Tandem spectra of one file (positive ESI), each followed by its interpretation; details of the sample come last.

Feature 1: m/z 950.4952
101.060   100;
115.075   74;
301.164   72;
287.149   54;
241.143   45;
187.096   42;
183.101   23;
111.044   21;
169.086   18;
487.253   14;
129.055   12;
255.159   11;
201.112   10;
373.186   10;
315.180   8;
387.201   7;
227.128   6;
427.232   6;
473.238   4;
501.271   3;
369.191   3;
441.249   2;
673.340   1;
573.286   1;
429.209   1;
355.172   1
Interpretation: Tentative composition C45H76NO20+. Estimated probability 0.51. Eluted at 658 s.
Peak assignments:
  101.060: C5H9O2+
  111.044: C6H7O2+
  115.075: C6H11O2+
  129.055: C6H9O3+
  169.086: C9H13O3+
  183.101: C10H15O3+
  187.096: C9H15O4+
  201.112: C10H17O4+
  227.128: C12H19O4+
  241.143: C13H21O4+
  255.159: C14H23O4+
  287.149: C14H23O6+
  301.164: C15H25O6+
  315.180: C16H27O6+
  373.186: C18H29O8+
  387.201: C19H31O8+
  427.232: C22H35O8+
  473.238: C23H37O10+
  487.253: C24H39O10+

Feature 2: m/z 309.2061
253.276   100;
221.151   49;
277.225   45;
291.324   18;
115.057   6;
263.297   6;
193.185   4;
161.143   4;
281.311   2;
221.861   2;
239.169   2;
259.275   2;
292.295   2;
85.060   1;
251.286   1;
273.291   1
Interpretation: Composition C18H29O4+; not identified further. A better scan would help confirm this. Some main peaks are unassigned, so the spectrum may be mixed. Eluted at 667 s.

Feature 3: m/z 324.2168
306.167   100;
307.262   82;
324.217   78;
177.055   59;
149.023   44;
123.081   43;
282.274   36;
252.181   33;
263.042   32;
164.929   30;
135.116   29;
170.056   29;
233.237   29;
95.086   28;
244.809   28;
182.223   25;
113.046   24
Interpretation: Tentative composition C18H30NO4+. This spectrum alone may not be enough to confirm it. Eluted at 669 s.

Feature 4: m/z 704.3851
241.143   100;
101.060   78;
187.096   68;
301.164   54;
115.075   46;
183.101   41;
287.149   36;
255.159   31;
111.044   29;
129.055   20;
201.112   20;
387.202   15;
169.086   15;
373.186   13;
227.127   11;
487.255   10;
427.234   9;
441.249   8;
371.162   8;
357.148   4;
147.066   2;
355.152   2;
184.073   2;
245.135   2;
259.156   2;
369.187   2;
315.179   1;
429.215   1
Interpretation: Ranked ion formulas (unconfirmed): C34H58NO14+ 0.18. Eluted at 692 s.

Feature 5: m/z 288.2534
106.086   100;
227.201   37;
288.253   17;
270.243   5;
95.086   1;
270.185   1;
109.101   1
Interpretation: [M+H]+ of C16H33NO3; probably Lauryl diethanolamide, CCCCCCCCCCCC(=O)N(CCO)CCO or a near isomer. Likely class: Fatty Acyls. Estimated probability 0.87. Eluted at 698 s.
Peak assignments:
  106.086: C4H12NO2+
  227.201: C14H27O2+ (C2H7NO lost)
  270.243: C16H32NO2+ (H2O lost)
  288.253: C16H34NO3+ precursor
Possible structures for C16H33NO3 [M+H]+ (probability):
  Lauryl diethanolamide, CCCCCCCCCCCC(=O)N(CCO)CCO: 0.87
  none of these: 0.13

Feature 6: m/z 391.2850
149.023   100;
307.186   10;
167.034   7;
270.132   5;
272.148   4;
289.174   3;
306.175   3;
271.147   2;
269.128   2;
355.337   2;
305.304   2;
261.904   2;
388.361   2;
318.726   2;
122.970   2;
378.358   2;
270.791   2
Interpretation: Ion C24H39O4+, likely [M+H]+ of C24H38O4; structure open. Likely class: Benzene and substituted derivatives. Estimated probability 0.83. Eluted at 706 s.
Peak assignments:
  149.023: C8H5O3+
  167.034: C8H7O4+
Possible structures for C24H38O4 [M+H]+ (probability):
  Dioctyl Phthalate, CCCCCCCCOC(=O)c1ccccc1C(=O)OCCCCCCCC: 0.08
  1-O-decyl 2-O-hexan-3-yl benzene-1,2-dicarboxylate, CCCCCCCCCCOC(=O)c1ccccc1C(=O)OC(CC)CCC: 0.04
  CCCCCCCCCCOC(=O)c1ccccc1C(=O)OC(CC)C(C)C: 0.03
  Diisooctyl phthalate, CC(C)CCCCCOC(=O)c1ccccc1C(=O)OCCCCCC(C)C: 0.03
  none of these: 0.82

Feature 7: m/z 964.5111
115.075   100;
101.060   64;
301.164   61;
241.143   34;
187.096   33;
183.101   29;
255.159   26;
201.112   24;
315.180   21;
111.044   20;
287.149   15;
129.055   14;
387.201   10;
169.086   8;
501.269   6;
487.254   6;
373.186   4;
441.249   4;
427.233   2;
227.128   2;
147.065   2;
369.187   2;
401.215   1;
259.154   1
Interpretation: Tentative composition C46H78NO20+. Estimated probability 0.58. Eluted at 708 s.
Peak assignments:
  101.060: C5H9O2+
  111.044: C6H7O2+
  115.075: C6H11O2+
  129.055: C6H9O3+
  169.086: C9H13O3+
  183.101: C10H15O3+
  187.096: C9H15O4+
  201.112: C10H17O4+
  241.143: C13H21O4+
  255.159: C14H23O4+
  287.149: C14H23O6+
  301.164: C15H25O6+
  315.180: C16H27O6+
  373.186: C18H29O8+
  387.201: C19H31O8+
  487.254: C24H39O10+
  501.269: C25H41O10+

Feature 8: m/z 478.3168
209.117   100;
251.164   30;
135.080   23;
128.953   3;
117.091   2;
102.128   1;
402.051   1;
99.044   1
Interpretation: Tentatively CC(C)OCC(O)COc1ccc(C(C)(C)c2ccc(OCC(O)COC(C)C)cc2)cc1 (C27H40O6, [M+NH4]+). Likely class: Benzene and substituted derivatives. Estimated probability 0.60. Eluted at 715 s.
Peak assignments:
  135.080: C9H11O+
  209.117: C12H17O3+
  251.164: C15H23O3+
Possible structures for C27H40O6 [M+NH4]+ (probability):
  CC(C)OCC(O)COc1ccc(C(C)(C)c2ccc(OCC(O)COC(C)C)cc2)cc1: 0.60
  none of these: 0.40

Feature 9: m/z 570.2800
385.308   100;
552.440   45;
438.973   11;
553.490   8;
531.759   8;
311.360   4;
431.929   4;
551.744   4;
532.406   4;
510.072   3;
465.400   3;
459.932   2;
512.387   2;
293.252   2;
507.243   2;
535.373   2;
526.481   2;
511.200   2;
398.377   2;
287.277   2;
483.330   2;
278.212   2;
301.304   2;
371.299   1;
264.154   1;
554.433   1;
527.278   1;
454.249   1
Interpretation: Composition C28H45NO9P+; not identified further. A better scan would help confirm this. Estimated probability 0.98. Eluted at 717 s.
Peak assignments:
  385.308: C26H41O2+

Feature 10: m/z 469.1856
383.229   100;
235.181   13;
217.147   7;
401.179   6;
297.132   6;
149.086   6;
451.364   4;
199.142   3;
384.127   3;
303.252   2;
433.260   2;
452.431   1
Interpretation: Tentative composition C26H29O8+. This ion alone may not settle the call. Some main peaks are unassigned, so the spectrum may be mixed. Eluted at 724 s.

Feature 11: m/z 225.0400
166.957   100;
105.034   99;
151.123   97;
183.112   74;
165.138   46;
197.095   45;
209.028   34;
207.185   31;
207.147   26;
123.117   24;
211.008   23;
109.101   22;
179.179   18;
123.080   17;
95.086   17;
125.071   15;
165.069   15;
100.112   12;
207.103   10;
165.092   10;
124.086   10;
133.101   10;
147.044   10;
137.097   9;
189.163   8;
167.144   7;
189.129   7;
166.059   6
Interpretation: No annotation. Eluted at 727 s.

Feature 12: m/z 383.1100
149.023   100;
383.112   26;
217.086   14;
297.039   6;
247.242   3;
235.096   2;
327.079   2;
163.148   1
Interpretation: Tentative composition C21H19O7+. Estimated probability 0.64. Eluted at 729 s.
Peak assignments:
  149.023: C8H5O3+
  217.086: C13H13O3+
  297.039: C16H9O6+ (C5H10O lost)
  383.112: C21H19O7+ precursor

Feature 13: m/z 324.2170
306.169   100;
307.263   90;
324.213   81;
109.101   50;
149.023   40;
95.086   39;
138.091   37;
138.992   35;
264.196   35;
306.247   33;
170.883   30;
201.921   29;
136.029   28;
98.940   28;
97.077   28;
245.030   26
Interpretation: Tentative composition C18H30NO4+. This spectrum alone may not be enough to confirm it. Eluted at 730 s.

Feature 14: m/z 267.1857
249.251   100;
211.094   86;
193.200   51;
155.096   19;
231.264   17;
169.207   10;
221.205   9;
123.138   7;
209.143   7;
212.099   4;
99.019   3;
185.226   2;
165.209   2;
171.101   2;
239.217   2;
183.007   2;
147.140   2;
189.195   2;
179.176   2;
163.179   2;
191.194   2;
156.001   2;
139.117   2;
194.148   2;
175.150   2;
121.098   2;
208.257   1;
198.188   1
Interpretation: Composition C18H23N2+; not identified further. A better scan would help confirm this. Some main peaks are unassigned, so the spectrum may be mixed. Eluted at 742 s.

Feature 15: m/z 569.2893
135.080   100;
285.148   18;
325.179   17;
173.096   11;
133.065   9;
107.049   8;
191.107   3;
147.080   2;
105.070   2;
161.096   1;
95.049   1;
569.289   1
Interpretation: [M+H]+ of C36H40O6; a weak lead is CC(C)(c1ccc(O)cc1)c1ccc(OCC(O)COc2ccc(C(C)(C)c3ccc(OCC4CO4)cc3)cc2)cc1 or something close to it. Estimated probability 0.51. Eluted at 746 s.
Peak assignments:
  107.049: C7H7O+
  133.065: C9H9O+
  135.080: C9H11O+
  173.096: C12H13O+
  285.148: C18H21O3+
  325.179: C21H25O3+
  569.289: C36H41O6+ precursor
Possible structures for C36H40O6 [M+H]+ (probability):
  CC1(C)c2ccc(cc2)OCC(O)COc2ccc(cc2)C(C)(C)c2ccc(cc2)OCC(O)COc2ccc1cc2: 0.30
  CC(C)(c1ccc(O)cc1)c1ccc(OCC(O)COc2ccc(C(C)(C)c3ccc(OCC4CO4)cc3)cc2)cc1: 0.25
  none of these: 0.45

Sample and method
Sample origin: Mus musculus; MERS coronavirus
Instrument: LTQ Orbitrap Velos
This injection: method: lipidomics LC-MS/MS positive mode, LTQ Orbitrap Velos, HSS T3; strain: C57BL/6J-hDPP4; treatment: icMERS-CoV MA1 infection, 5x10^4 pfu; dose: 5x10^4 pfu; time: day 7; material: lung
Dataset: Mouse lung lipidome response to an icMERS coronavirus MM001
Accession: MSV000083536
